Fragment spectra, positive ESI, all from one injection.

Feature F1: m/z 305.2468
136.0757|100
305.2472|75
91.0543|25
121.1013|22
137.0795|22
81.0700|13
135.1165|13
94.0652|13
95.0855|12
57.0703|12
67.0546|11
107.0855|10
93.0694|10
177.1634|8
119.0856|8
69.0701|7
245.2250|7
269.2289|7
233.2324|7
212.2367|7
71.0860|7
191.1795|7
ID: Tentative composition C20H33O2+. Retention time: 7.4 min.

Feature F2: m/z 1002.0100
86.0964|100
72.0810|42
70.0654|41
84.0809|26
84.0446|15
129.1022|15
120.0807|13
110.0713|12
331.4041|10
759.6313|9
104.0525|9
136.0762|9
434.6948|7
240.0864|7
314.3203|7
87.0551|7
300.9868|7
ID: Low-mass fragments fit 129.1022 C6H13N2O+, 120.0807 C8H10N+, 110.0713 C5H8N3+, 87.0551 C3H7N2O+, 86.0964 C5H12N+, 84.0809 C5H10N+, 84.0446 C4H6NO+, 72.0810 C4H10N+, 70.0654 C4H8N+. Retention time: 5.6 min.

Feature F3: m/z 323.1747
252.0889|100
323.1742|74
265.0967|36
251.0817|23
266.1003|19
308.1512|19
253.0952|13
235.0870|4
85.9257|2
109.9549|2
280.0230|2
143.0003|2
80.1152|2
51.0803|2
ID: Tentatively 1-(methylamino)-4-(pentylamino)anthracene-9,10-dione, CCCCCNc1ccc(NC)c2c1C(=O)c1ccccc1C2=O or a related isomer (C20H22N2O2, [M+H]+). Class: Anthracenes. (p = 0.52). Retention time: 7.4 min.
Ranked candidates for C20H22N2O2 [M+H]+: 1-(methylamino)-4-(pentylamino)anthracene-9,10-dione, CCCCCNc1ccc(NC)c2c1C(=O)c1ccccc1C2=O (0.13); something else (0.87)
Annotated peaks: 251.0817 C15H11N2O2+ (loss of C5H12); 252.0889 C15H12N2O2+•; 265.0967 C16H13N2O2+ (loss of C4H10); 308.1512 C19H20N2O2+•; 323.1742 C20H23N2O2+ (precursor)

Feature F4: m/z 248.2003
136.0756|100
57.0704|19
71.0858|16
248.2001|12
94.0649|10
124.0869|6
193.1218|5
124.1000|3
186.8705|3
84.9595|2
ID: Ion C16H26NO+, likely [M+H]+ of C16H25NO; structure open. (p = 0.73). Retention time: 6.4 min.
Ranked candidates for C16H25NO [M+H]+: N-(4-octylphenyl)acetamide, CCCCCCCCc1ccc(NC(C)=O)cc1 (0.30); 1-[4-(octylamino)phenyl]ethanone, CCCCCCCCNc1ccc(C(C)=O)cc1 (0.08); 1-(5-Methyl-3-pyridinyl)-1-decanone, CCCCCCCCCC(=O)c1cncc(C)c1 (0.04); something else (0.58)
Annotated peaks: 57.0704 C4H9+ (loss of C12H17NO); 71.0858 C5H11+ (loss of C11H15NO); 94.0649 C6H8N+ (loss of C10H18O); 136.0756 C8H10NO+ (loss of C8H16); 248.2001 C16H26NO+ (precursor)

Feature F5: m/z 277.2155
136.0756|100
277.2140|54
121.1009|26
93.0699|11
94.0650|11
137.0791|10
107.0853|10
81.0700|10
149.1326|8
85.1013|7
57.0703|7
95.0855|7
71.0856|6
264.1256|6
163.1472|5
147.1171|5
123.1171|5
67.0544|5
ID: Low-mass fragments fit 149.1326 C11H17+, 147.1171 C11H15+, 121.1009 C9H13+, 107.0853 C8H11+, 95.0855 C7H11+, 93.0699 C7H9+, 85.1013 C6H13+, 81.0700 C6H9+, 71.0856 C5H11+, 57.0703 C4H9+. Retention time: 7.1 min.

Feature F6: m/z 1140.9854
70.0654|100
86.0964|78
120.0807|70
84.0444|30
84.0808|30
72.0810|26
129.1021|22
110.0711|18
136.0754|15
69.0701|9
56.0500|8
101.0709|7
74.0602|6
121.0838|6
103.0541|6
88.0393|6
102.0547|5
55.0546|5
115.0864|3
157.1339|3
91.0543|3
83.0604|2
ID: Low-mass fragments fit 136.0754 C8H10NO+, 129.1021 C6H13N2O+, 120.0807 C8H10N+, 110.0711 C5H8N3+, 103.0541 C8H7+, 102.0547 C4H8NO2+, 101.0709 C4H9N2O+, 88.0393 C3H6NO2+, 86.0964 C5H12N+, 84.0808 C5H10N+, 84.0444 C4H6NO+, 74.0602 C3H8NO+, 72.0810 C4H10N+, 70.0654 C4H8N+, 69.0701 C5H9+, 55.0546 C4H7+. Retention time: 4.5 min.

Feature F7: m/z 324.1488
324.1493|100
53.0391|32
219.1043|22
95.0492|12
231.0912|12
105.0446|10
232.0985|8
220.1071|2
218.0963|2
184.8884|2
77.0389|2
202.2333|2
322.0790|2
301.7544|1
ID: Tentatively N-phenyl-4-phenyldiazenylnaphthalen-1-amine, c1ccc(N=Nc2ccc(Nc3ccccc3)c3ccccc23)cc1 (C22H17N3, [M+H]+). (p = 0.56). Retention time: 7.7 min.
Ranked candidates for C22H17N3 [M+H]+: N-phenyl-4-phenyldiazenylnaphthalen-1-amine, c1ccc(N=Nc2ccc(Nc3ccccc3)c3ccccc23)cc1 (0.56); (2,5-diphenyl-1H-pyrrol-3-yl)-phenyldiazene, c1ccc(N=Nc2cc(-c3ccccc3)[nH]c2-c2ccccc2)cc1 (0.18); something else (0.26)
Annotated peaks: 53.0391 C4H5+; 77.0389 C6H5+; 105.0446 C6H5N2+; 218.0963 C16H12N+ (loss of C6H6N2); 219.1043 C16H13N+•; 231.0912 C16H11N2+ (loss of C6H7N); 232.0985 C16H12N2+•; 324.1493 C22H18N3+ (precursor)

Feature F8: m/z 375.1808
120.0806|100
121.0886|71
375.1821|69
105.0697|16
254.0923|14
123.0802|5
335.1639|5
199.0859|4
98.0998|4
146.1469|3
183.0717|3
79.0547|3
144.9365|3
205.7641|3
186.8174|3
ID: Ion C22H23N4O2+, likely [M+H]+ of C22H22N4O2; structure open. (p = 0.93). Retention time: 8.0 min.
Ranked candidates for C22H22N4O2 [M+H]+: 4,6-bis[(2,4-dimethylphenyl)diazenyl]benzene-1,3-diol, Cc1ccc(N=Nc2cc(N=Nc3ccc(C)cc3C)c(O)cc2O)c(C)c1 (0.10); Cc1ccc(NN=c2ccc(=O)c(=NNc3ccc(C)cc3C)c2=O)c(C)c1 (0.10); something else (0.80)
Annotated peaks: 105.0697 C8H9+; 120.0806 C8H10N+; 121.0886 C8H11N+•; 123.0802 C8H11O+; 199.0859 C12H11N2O+ (loss of C10H12N2O); 254.0923 C14H12N3O2+ (loss of C8H11N); 375.1821 C22H23N4O2+ (precursor)

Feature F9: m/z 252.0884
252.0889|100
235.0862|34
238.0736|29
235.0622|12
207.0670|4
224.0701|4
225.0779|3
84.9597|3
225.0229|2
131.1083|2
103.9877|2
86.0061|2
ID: Neutral losses: NH3 to 235.0622, HCN to 225.0779, CH3NO to 207.0670. Retention time: 5.0 min.

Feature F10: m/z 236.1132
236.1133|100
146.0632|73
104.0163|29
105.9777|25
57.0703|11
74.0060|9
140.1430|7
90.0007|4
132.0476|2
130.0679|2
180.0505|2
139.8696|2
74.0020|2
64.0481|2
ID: Ranked ion formulas (unconfirmed): C10H22NOS2+, score 0.88. If right, neutral C10H21NOS2, [M+H]+. Under C10H22NOS2+: fragments: 146.0632 C6H12NOS+, 140.1430 C9H18N+, 105.9777 C2H4NS2+, 104.0163 C3H6NOS+, 90.0007 C2H4NOS+, 74.0060 C2H4NS+, 57.0703 C4H9+. Retention time: 5.1 min.

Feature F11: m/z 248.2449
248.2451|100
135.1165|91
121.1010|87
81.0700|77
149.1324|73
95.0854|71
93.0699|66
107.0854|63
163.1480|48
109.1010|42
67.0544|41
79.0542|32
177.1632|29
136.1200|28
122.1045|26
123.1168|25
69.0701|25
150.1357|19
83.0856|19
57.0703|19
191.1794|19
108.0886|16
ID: Composition C18H31+; not identified further. The selected precursor is its M+1 isotope peak. (p = 0.92). Retention time: 8.3 min.

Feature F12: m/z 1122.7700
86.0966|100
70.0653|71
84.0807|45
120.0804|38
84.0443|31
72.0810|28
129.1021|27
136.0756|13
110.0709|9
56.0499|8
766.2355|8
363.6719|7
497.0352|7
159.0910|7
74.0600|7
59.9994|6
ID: Low-mass fragments fit 159.0910 C10H11N2+, 136.0756 C8H10NO+, 129.1021 C6H13N2O+, 120.0804 C8H10N+, 110.0709 C5H8N3+, 86.0966 C5H12N+, 84.0807 C5H10N+, 84.0443 C4H6NO+, 74.0600 C3H8NO+, 72.0810 C4H10N+, 70.0653 C4H8N+, 56.0499 C3H6N+. Retention time: 5.0 min.

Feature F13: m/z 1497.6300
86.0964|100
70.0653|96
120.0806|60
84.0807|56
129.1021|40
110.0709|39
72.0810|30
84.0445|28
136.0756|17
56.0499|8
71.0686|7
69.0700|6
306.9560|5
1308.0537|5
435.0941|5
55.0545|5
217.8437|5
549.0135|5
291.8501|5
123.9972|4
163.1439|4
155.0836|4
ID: Low-mass fragments fit 136.0756 C8H10NO+, 129.1021 C6H13N2O+, 120.0806 C8H10N+, 110.0709 C5H8N3+, 86.0964 C5H12N+, 84.0807 C5H10N+, 84.0445 C4H6NO+, 72.0810 C4H10N+, 70.0653 C4H8N+, 69.0700 C5H9+, 56.0499 C3H6N+. Retention time: 4.8 min.

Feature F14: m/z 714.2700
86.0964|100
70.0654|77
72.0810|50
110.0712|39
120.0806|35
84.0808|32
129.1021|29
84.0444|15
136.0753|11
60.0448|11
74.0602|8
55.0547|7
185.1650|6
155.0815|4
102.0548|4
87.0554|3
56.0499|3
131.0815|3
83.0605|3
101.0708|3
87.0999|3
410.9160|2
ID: Ranked ion formulas (unconfirmed): C23H48N5O18S+, score 0.11. Low-mass fragments fit 136.0753 C8H10NO+, 129.1021 C6H13N2O+, 120.0806 C8H10N+, 110.0712 C5H8N3+, 86.0964 C5H12N+, 84.0808 C5H10N+, 84.0444 C4H6NO+, 74.0602 C3H8NO+, 72.0810 C4H10N+, 70.0654 C4H8N+, 60.0448 C2H6NO+, 55.0547 C4H7+. Retention time: 4.5 min.

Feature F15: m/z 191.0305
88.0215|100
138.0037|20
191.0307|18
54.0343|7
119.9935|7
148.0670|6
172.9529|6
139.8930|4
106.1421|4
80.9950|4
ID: Ion C6H11N2OS2+, likely [M+H]+ of C6H10N2OS2; structure open. (p = 0.75). Retention time: 1.0 min.
Ranked candidates for C6H10N2OS2 [M+H]+: N#CCCSC(=S)NCCO (in silico) (0.05); CN(C)C(=S)S(=O)CCC#N (in silico) (0.05); something else (0.90)
Annotated peaks: 54.0343 C3H4N+ (loss of C3H7NOS2); 88.0215 C3H6NS+ (loss of C3H5NOS); 119.9935 C3H6NS2+ (loss of C3H5NO); 138.0037 C3H8NOS2+ (loss of C3H3N); 191.0307 C6H11N2OS2+ (precursor)

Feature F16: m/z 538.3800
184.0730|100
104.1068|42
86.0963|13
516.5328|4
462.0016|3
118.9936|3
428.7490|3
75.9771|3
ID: Low-mass fragments fit 104.1068 C5H14NO+, 86.0963 C5H12N+. Retention time: 7.1 min.

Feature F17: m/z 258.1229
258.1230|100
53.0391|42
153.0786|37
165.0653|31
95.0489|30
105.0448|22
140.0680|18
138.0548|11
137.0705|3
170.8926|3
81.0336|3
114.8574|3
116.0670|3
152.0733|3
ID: Ion C14H16N3O2+, likely [M+H]+ of C14H15N3O2; structure open. (p = 0.78). Retention time: 4.8 min.
Ranked candidates for C14H15N3O2 [M+H]+: 2,5-dimethoxy-4-phenyldiazenylaniline, COc1cc(N=Nc2ccccc2)c(OC)cc1N (0.37); 2-(dimethylamino)-5-phenyldiazenylbenzene-1,3-diol, CN(C)c1c(O)cc(N=Nc2ccccc2)cc1O (0.05); 6-hydroxy-1,4,5-trimethyl-3-phenyldiazenylpyridin-2-one, Cc1c(C)c(O)n(C)c(=O)c1N=Nc1ccccc1 (0.04); something else (0.54)
Annotated peaks: 53.0391 C4H5+; 81.0336 C5H5O+ (loss of C9H11N3O); 95.0489 C6H7O+ (loss of C8H9N3O); 105.0448 C6H5N2+ (loss of C8H11NO2); 137.0705 C7H9N2O+ (loss of C7H7NO); 138.0548 C7H8NO2+ (loss of C7H8N2); 153.0786 C8H11NO2+•; 165.0653 C8H9N2O2+ (loss of C6H7N); 258.1230 C14H16N3O2+ (precursor)

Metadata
Species: Mus musculus
Instrument: Q Exactive
Preparation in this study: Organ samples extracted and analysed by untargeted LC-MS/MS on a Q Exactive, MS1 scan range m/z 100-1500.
Material: lung
Sex: female
Study: ABX 3D Mouse Plates 22-28
